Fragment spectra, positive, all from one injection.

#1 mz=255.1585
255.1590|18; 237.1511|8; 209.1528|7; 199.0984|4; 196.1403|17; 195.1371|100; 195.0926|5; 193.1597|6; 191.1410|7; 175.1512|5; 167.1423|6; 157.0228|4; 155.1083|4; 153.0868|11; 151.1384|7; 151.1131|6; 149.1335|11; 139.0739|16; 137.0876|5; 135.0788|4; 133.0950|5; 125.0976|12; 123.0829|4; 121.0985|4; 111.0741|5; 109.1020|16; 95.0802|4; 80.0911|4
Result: C14H23O4+; most likely C14H22O4 as [M+H]+. No structure assigned. It comes off at 3.4 min.
Annotated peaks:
- 109.1020 C8H13+
- 135.0788 C9H11O+
- 139.0739 C8H11O2+
- 167.1423 C11H19O+ loss of C3H4O3
- 191.1410 C13H19O+ loss of CH2O2 + H2O
- 195.1371 C12H19O2+ loss of C2H4O2
- 209.1528 C13H21O2+ loss of CH2O2
- 255.1590 precursor

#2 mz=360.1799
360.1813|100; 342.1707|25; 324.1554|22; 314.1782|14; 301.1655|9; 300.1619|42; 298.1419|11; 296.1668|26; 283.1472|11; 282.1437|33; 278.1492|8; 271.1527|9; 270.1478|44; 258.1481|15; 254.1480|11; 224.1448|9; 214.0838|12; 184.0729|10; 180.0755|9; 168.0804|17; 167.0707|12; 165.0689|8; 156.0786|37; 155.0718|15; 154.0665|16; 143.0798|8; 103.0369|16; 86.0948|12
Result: C20H26NO5+; most likely C20H25NO5 as [M+H]+. No structure assigned. It comes off at 3.2 min.
Annotated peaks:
- 155.0718 C11H9N+•
- 165.0689 C13H9+
- 167.0707 C9H11O3+
- 168.0804 C12H10N+
- 184.0729 C9H12O4+•
- 214.0838 C10H14O5+•
- 258.1481 C16H20NO2+
- 270.1478 C17H20NO2+ loss of C3H6O3
- 278.1492 C16H22O4+•
- 282.1437 C15H22O5+•
- 298.1419 C18H20NO3+ loss of C2H6O2
- 342.1707 C20H24NO4+ loss of H2O
- 360.1813 precursor

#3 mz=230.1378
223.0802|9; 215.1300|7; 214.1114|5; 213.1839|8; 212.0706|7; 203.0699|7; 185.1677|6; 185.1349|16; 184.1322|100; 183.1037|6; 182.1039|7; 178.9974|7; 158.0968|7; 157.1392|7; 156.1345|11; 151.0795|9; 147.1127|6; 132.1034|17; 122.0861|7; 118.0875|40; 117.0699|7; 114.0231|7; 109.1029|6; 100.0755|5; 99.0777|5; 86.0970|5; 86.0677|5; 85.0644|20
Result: C11H20NO4+; most likely C11H19NO4 as [M+H]+. No structure assigned. Likely class: Carboxylic acids and derivatives. It comes off at 3.2 min.
Annotated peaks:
- 85.0644 C5H9O+
- 86.0970 C5H12N+
- 100.0755 C5H10NO+
- 117.0699 C9H9+
- 158.0968 C11H12N+ loss of H8O4
- 184.1322 C10H18NO2+ loss of CH2O2

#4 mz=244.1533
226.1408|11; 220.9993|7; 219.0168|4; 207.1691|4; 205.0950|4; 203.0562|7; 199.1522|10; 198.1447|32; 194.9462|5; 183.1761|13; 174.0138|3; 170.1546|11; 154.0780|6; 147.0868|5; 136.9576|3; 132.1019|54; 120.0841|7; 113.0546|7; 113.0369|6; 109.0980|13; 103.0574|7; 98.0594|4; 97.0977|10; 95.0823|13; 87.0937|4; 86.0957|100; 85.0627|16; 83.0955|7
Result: The ion is C12H22NO4+. Likely class: Carboxylic acids and derivatives. This scan alone may not settle the call. It comes off at 3.4 min.
Annotated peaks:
- 86.0957 C5H12N+
- 132.1019 C6H14NO2+
- 170.1546 C10H20NO+ loss of C2H2O3

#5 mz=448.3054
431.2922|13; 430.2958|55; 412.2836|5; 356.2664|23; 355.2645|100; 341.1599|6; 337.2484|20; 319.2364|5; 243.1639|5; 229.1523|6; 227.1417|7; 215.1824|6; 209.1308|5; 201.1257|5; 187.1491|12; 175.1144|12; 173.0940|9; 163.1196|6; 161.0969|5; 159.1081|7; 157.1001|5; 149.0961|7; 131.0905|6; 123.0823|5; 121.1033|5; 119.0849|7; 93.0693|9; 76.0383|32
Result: The ion is C26H42NO5+. This scan alone may not settle the call. It comes off at 3.4 min.
Annotated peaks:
- 76.0383 C2H6NO2+
- 93.0693 C7H9+
- 119.0849 C9H11+
- 149.0961 C10H13O+
- 157.1001 C12H13+
- 201.1257 C14H17O+
- 209.1308 C16H17+
- 227.1417 C16H19O+
- 355.2645 C24H35O2+ loss of C2H7NO3
- 412.2836 C26H38NO3+ loss of 2 H2O
- 430.2958 C26H40NO4+ loss of H2O

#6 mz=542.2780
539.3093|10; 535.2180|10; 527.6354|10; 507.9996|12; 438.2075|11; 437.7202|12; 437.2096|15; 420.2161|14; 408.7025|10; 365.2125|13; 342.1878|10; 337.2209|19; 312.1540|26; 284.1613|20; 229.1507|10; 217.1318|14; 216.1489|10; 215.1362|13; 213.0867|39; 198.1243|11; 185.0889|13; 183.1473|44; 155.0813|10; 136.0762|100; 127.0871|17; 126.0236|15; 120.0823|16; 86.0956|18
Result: Fragments with one fitting formula: 136.0762 C8H10NO+, 127.0871 C6H11N2O+, 86.0956 C5H12N+. No confident formula. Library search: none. It comes off at 3.1 min.

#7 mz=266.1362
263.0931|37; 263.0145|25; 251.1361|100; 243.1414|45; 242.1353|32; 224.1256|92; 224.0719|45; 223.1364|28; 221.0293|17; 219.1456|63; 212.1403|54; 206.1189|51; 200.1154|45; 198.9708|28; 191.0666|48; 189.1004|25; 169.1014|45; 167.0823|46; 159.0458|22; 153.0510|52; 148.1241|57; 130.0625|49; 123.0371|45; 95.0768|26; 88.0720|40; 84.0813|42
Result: Tentative composition C12H21NNaO4+. It comes off at 3.4 min.

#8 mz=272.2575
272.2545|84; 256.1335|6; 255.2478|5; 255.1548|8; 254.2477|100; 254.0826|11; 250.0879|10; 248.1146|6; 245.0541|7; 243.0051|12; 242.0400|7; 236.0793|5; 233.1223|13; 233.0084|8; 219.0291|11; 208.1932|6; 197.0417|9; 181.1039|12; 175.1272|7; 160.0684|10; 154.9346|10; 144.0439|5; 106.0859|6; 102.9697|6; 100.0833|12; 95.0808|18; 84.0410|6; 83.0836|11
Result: Losses from the precursor: H2O to 254.2477. Fragments with one fitting formula: 106.0859 C4H12NO2+. Tentative formulas, best first: C16H34NO2+ (14% of fragment height). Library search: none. It comes off at 3.5 min.

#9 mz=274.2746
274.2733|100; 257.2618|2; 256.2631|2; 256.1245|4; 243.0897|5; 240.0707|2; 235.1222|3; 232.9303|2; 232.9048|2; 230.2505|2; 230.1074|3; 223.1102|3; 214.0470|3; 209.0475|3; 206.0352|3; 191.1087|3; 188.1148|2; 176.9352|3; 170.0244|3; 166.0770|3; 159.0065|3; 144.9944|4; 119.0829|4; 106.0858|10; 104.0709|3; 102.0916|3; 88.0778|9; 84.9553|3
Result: Tentative composition C16H36NO2+. It comes off at 3.4 min.

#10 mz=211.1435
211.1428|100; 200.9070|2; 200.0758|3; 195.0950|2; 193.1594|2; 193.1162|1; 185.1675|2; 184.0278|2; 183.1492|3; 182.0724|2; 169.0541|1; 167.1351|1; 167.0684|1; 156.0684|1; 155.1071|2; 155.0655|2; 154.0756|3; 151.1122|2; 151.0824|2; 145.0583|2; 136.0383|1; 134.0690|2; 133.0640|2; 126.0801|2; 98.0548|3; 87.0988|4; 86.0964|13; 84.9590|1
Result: C11H19N2O2+; most likely C11H18N2O2 as [M+H]+. No structure assigned. It comes off at 3.1 min.

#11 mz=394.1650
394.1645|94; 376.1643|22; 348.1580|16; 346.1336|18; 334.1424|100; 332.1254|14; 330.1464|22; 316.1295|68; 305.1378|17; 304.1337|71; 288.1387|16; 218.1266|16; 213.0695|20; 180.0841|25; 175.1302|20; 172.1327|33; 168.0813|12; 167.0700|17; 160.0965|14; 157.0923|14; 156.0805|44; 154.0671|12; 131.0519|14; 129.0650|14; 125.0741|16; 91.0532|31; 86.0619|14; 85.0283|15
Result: Tentative composition C23H24NO5+. It comes off at 3.2 min.
Annotated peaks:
- 85.0283 C4H5O2+
- 91.0532 C7H7+
- 156.0805 C11H10N+
- 160.0965 C7H14NO3+
- 167.0700 C9H11O3+
- 168.0813 C12H10N+
- 213.0695 C17H9+
- 288.1387 C20H18NO+
- 304.1337 C20H18NO2+ loss of C3H6O3
- 316.1295 C18H20O5+•
- 330.1464 C22H20NO2+ loss of CH2O2 + H2O
- 332.1254 C21H18NO3+ loss of C2H6O2
- 334.1424 C21H20NO3+ loss of C2H4O2
- 348.1580 C22H22NO3+ loss of CH2O2
- 394.1645 precursor

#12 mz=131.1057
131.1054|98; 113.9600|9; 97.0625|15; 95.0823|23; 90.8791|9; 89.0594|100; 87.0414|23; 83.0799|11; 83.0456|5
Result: C7H15O2+; most likely C7H14O2 as [M+H]+. No structure assigned. Likely class: Fatty Acyls. This scan alone may not settle the call. It comes off at 3.2 min.
Ranked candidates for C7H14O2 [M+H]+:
- Heptanoate, CCCCCCC(=O)O (29%)
- 2-methylhexanoic acid, CCCCC(C)C(=O)O (4%)
- 5-methylhexanoic acid, CC(C)CCCC(=O)O (4%)
- CCCC(C)CC(=O)O (4%)
- Methyl hexanoate, CCCCCC(=O)OC (3%)
- not listed (56%)

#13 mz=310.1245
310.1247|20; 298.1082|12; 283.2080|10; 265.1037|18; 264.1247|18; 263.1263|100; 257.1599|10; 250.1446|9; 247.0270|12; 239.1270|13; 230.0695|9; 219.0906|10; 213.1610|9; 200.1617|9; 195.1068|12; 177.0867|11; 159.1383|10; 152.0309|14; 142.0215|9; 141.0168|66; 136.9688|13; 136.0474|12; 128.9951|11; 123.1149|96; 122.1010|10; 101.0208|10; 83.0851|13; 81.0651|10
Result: Losses from the precursor: CH3NO to 265.1037. Fragments with one fitting formula: 159.1383 C9H19O2+, 83.0851 C6H11+. No confident formula. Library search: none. It comes off at 3.4 min.

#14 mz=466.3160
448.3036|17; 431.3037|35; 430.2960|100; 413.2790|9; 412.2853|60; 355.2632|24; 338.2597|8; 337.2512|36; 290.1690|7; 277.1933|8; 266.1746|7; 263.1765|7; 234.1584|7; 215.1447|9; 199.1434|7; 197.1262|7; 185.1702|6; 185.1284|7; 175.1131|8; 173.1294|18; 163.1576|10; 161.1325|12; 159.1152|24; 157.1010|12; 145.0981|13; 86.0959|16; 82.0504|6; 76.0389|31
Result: Tentatively glycohyocholic acid, CC(CCC(=O)NCC(=O)O)C1CCC2C3C(O)C(O)C4CC(O)CCC4(C)C3CCC12C or a related isomer (C26H43NO6, [M+H]+). Likely class: Steroids and steroid derivatives. It comes off at 3.1 min.
Annotated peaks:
- 76.0389 C2H6NO2+
- 86.0959 C5H12N+
- 157.1010 C12H13+
- 159.1152 C12H15+
- 161.1325 C12H17+
- 266.1746 C15H24NO3+
- 337.2512 C24H33O+
- 355.2632 C24H35O2+
- 412.2853 C26H38NO3+ loss of 3 H2O
- 430.2960 C26H40NO4+ loss of 2 H2O
- 431.3037 C26H41NO4+•
- 448.3036 C26H42NO5+ loss of H2O

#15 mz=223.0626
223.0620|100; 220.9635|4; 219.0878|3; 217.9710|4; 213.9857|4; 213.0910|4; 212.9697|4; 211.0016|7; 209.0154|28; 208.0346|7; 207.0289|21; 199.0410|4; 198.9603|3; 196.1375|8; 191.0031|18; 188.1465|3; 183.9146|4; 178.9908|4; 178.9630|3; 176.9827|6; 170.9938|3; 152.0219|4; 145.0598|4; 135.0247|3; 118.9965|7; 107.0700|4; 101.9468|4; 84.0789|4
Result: Reads as siloxane background ion. This scan alone may not settle the call. It comes off at 3.3 min.

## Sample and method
Species named by the depositors: Homo sapiens
Acquired on: maXis
Preparation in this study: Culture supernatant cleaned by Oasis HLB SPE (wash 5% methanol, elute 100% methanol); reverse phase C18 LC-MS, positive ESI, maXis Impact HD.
Strain: Propionibacterium acnes HL037PA2
Material: culture supernatant
Medium: reinforced clostridial medium
Extract: SPE, 100% methanol elution
Setting: anaerobic
Method: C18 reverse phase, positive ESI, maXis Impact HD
Dataset: HMP cultures full set
Repository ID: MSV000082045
